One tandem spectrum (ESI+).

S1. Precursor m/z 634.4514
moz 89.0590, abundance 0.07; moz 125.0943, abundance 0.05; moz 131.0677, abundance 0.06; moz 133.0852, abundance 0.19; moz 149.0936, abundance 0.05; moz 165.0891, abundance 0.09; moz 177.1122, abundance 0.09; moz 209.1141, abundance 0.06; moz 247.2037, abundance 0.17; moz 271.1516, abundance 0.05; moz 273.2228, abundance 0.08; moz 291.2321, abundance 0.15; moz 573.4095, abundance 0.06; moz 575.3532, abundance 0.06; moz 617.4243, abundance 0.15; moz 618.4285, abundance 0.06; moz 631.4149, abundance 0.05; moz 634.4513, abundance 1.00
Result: Ion formula C33H64NO10+; adduct and structure open. Elutes at 6.8 min.

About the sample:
Listed for the study as a whole: Homo sapiens, environmental samples
Instrument: maXis
Preparation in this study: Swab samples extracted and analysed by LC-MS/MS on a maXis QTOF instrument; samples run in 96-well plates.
Material: house floor surface
Dataset: Amazon skin and environmental samples
